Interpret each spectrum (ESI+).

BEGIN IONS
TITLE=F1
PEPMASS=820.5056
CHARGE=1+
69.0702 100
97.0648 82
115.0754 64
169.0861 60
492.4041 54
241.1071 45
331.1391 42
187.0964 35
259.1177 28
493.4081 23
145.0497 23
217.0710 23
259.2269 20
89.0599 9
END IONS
Fragments with one fitting formula: 89.0599 C4H9O2+, 69.0702 C5H9+. No formula scored well. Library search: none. It comes off at 347 s.

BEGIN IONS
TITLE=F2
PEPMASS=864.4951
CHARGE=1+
69.0702 100 C5H9+
97.0649 79 C6H9O+
115.0754 52 C6H11O2+
169.0860 51 C9H13O3+
241.1071 38 C12H17O5+
187.0965 21 C9H15O4+
259.1174 15 C12H19O6+
89.0598 14 C4H9O2+
145.0495 14 C6H9O4+
331.1384 12 C15H23O8+
217.0709 10 C9H13O6+
355.1749 7 C18H27O7+
283.1538 7 C15H23O5+
259.2268 6 C15H31O3+
END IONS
Tentative composition C42H74NO17+. Confidence 0.61. It comes off at 348 s.

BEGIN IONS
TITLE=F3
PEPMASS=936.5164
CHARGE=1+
69.0703 100 C5H9+
97.0649 79 C6H9O+
169.0861 54 C9H13O3+
115.0755 46 C6H11O2+
241.1072 42 C12H17O5+
187.0966 18 C9H15O4+
145.0496 18 C6H9O4+
217.0710 15 C9H13O6+
89.0598 14 C4H9O2+
259.1176 13 C12H19O6+
331.1385 11 C15H23O8+
313.1277 9 C15H21O7+
355.1743 6 C18H27O7+
283.1539 5 C15H23O5+
END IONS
Tentative composition C45H78NO19+. Confidence 0.50. It comes off at 348 s.

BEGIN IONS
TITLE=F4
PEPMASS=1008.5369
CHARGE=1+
69.0703 100 C5H9+
97.0649 81 C6H9O+
169.0860 49 C9H13O3+
241.1071 47 C12H17O5+
115.0754 41 C6H11O2+
145.0496 17 C6H9O4+
89.0598 16 C4H9O2+
187.0966 15 C9H15O4+
217.0708 14 C9H13O6+
313.1274 13 C15H21O7+
259.1176 11 C12H19O6+
331.1391 11 C15H23O8+
403.1611 6 C18H27O10+
355.1746 5 C18H27O7+
END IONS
Likely formula C48H78O21 ([M+NH4]+, ion C48H82NO21+). Confidence 0.78. It comes off at 349 s.

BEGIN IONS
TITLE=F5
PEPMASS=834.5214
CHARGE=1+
69.0702 100 C5H9+
97.0649 65 C6H9O+
115.0754 58 C6H11O2+
169.0860 35 C9H13O3+
187.0965 23 C9H15O4+
373.1859 16 C18H29O8+
259.1174 14 C12H19O6+
283.1537 12 C15H23O5+
241.1071 11 C12H17O5+
301.1638 8 C15H25O6+
91.0390 6 C3H7O3+
259.2267 6 C15H31O3+
355.1761 6 C18H27O7+
70.0736 4
END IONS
Likely formula C42H72O15 ([M+NH4]+, ion C42H76NO15+). Confidence 0.76. It comes off at 349 s.

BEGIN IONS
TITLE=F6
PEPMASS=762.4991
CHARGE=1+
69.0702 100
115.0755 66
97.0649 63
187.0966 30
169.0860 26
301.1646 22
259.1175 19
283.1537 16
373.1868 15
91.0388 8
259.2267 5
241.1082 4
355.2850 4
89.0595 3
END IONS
Fragments with one fitting formula: 91.0388 C3H7O3+, 69.0702 C5H9+. No formula scored well. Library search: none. It comes off at 349 s.

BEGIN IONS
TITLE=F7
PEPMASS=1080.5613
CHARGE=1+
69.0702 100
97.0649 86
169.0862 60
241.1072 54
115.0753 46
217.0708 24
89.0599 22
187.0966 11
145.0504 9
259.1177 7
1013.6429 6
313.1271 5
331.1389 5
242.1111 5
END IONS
Fragments with one fitting formula: 89.0599 C4H9O2+, 69.0702 C5H9+. Possible markers: 89.0599 (polyethylene glycol unit). No formula scored well. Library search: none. It comes off at 350 s.

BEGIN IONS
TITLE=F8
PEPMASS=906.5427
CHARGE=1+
69.0703 100 C5H9+
97.0649 73 C6H9O+
115.0754 50 C6H11O2+
169.0860 39 C9H13O3+
241.1071 20 C12H17O5+
187.0965 19 C9H15O4+
259.1175 15 C12H19O6+
283.1537 14 C15H23O5+
355.1755 9 C18H27O7+
331.1385 8 C15H23O8+
373.1857 8 C18H29O8+
91.0391 6 C3H7O3+
145.0496 6 C6H9O4+
259.2263 6 C15H31O3+
END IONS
Tentative composition C45H80NO17+. Confidence 0.65. It comes off at 350 s.
Candidates for C45H76O17 [M+NH4]+, with the chance of each: 0.16 COC1CCC(OC2CC(C3OC(O)(CO)C(C)CC3C)OC2C2(C)CCC(C3(C)CCC4(CC(O)C(C)C(C(C)C5OC(O)(CC(=O)O)C(C)C(O)C5OC)O4)O3)O2)OC1C; 0.84 something else

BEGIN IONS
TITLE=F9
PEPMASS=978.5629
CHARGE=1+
69.0703 100 C5H9+
97.0649 80 C6H9O+
169.0861 56 C9H13O3+
115.0754 50 C6H11O2+
241.1071 37 C12H17O5+
187.0965 19 C9H15O4+
259.1176 19 C12H19O6+
283.1537 16 C15H23O5+
355.1754 15 C18H27O7+
331.1382 10 C15H23O8+
373.1864 7 C18H29O8+
145.0496 7 C6H9O4+
89.0598 6 C4H9O2+
217.0715 5 C9H13O6+
END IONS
Tentative composition C48H84NO19+. Confidence 0.65. It comes off at 350 s.

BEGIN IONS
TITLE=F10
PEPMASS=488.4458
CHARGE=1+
81.0701 100 C6H9+
95.0855 92 C7H11+
69.0703 66 C5H9+
121.1011 65 C9H13+
107.0855 64 C8H11+
109.1012 56 C8H13+
93.0701 53 C7H9+
123.1169 39 C9H15+
135.1169 37 C10H15+
145.1012 28 C11H13+
133.1014 17 C10H13+
147.1169 17 C11H15+
105.0701 16 C8H9+
149.1326 16 C11H17+
END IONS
Likely formula C32H54O2 ([M+NH4]+, ion C32H58NO2+). Confidence 0.88. It comes off at 350 s.

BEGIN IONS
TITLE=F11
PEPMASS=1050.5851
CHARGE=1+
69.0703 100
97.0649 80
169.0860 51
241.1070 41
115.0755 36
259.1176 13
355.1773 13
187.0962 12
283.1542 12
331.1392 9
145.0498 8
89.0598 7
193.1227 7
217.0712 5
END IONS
Fragments with one fitting formula: 89.0598 C4H9O2+, 69.0703 C5H9+. No formula scored well. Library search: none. It comes off at 351 s.

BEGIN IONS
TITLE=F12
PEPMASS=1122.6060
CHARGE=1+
69.0703 100 C5H9+
97.0649 84 C6H9O+
169.0862 55 C9H13O3+
241.1072 52 C12H17O5+
115.0753 36 C6H11O2+
355.1757 17 C18H27O7+
283.1533 15 C15H23O5+
187.0962 13 C9H15O4+
259.1173 7 C12H19O6+
313.1283 7 C15H21O7+
217.0710 5 C9H13O6+
331.1393 4 C15H23O8+
427.1937 4
89.0599 4
END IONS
Tentative composition C54H92NO23+. Confidence 0.74. It comes off at 351 s.

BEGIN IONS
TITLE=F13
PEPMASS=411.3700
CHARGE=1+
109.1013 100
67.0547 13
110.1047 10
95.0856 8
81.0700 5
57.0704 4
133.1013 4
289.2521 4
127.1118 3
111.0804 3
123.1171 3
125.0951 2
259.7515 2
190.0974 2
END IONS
Fragments with one fitting formula: 109.1013 C8H13+, 95.0856 C7H11+, 67.0547 C5H7+. Formula candidates: C23H47N4O2+ (score 0.39, explains 84%). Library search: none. It comes off at 362 s.

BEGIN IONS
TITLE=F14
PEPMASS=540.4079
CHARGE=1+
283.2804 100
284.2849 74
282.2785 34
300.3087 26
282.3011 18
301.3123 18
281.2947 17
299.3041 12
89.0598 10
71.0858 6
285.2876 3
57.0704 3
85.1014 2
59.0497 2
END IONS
Fragments with one fitting formula: 89.0598 C4H9O2+, 71.0858 C5H11+. No formula scored well. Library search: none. It comes off at 367 s.

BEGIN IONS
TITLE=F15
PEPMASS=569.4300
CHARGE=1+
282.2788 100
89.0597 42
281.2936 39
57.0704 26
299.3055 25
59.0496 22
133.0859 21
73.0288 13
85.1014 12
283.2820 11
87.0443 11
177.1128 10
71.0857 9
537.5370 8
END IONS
Fragments with one fitting formula: 89.0597 C4H9O2+, 87.0443 C4H7O2+, 85.1014 C6H13+, 73.0288 C3H5O2+, 71.0857 C5H11+, 59.0496 C3H7O+, 57.0704 C4H9+. Possible markers: 89.0597 (polyethylene glycol unit). No formula scored well. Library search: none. It comes off at 372 s.

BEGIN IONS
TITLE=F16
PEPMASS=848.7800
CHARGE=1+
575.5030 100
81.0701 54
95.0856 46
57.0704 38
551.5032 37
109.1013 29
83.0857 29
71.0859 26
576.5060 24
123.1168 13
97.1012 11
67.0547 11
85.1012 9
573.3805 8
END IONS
Fragments with one fitting formula: 123.1168 C9H15+, 109.1013 C8H13+, 97.1012 C7H13+, 95.0856 C7H11+, 85.1012 C6H13+, 83.0857 C6H11+, 81.0701 C6H9+, 71.0859 C5H11+, 67.0547 C5H7+, 57.0704 C4H9+. No formula scored well. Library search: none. It comes off at 377 s.

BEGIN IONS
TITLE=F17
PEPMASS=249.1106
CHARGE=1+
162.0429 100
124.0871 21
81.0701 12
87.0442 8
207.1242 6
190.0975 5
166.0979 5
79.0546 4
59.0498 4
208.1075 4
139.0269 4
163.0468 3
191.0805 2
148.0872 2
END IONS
Fragments with one fitting formula: 87.0442 C4H7O2+, 81.0701 C6H9+. No formula scored well. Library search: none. It comes off at 405 s.

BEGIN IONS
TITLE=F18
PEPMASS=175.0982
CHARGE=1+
175.0984 100 C9H11N4+ (precursor)
158.0713 32 C9H8N3+ loss of NH3
107.9668 31
134.0716 29 C7H8N3+ loss of C2H3N
135.0912 20 C8H11N2+ loss of CN2
159.0664 16 C8H7N4+ loss of CH4
133.0761 16 C8H9N2+ loss of CH2N2
136.0995 14
135.0029 9
148.0863 8 C8H10N3+ loss of HCN
90.9765 8
135.0551 7
103.0499 6
159.0909 6
END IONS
Tentative composition C9H11N4+. Confidence 0.70. It comes off at 416 s.

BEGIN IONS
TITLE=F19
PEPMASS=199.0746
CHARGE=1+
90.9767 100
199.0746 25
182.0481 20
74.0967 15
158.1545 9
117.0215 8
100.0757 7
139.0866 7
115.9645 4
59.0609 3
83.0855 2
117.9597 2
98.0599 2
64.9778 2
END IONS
Precursor loses NH3 to 182.0481. Fragments with one fitting formula: 74.0967 C4H12N+. No formula scored well. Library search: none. It comes off at 430 s.

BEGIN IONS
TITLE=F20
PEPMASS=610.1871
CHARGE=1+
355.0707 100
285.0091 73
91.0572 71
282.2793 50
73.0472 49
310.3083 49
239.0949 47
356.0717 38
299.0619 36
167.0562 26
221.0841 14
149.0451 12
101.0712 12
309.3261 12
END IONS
Reads as siloxane background ion. Confidence 0.95. It comes off at 433 s.

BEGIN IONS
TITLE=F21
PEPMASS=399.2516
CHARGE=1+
162.9980 100
199.0728 47 C6H16O5P+
57.0704 41 C4H9+
55.0548 14 C4H7+
64.9779 14
90.9767 14
101.0964 11 C6H13O+
299.1637 7 C12H28O6P+
55.0442 6
157.8936 5
83.0856 5 C6H11+
94.9805 5
END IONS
Tentative composition C18H40O7P+. Confidence 0.81. It comes off at 448 s.

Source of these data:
Organism or sample type: Rattus norvegicus
Mass spectrometer: Q Exactive
Material: feces
Dataset: ONR RatStudy
Repository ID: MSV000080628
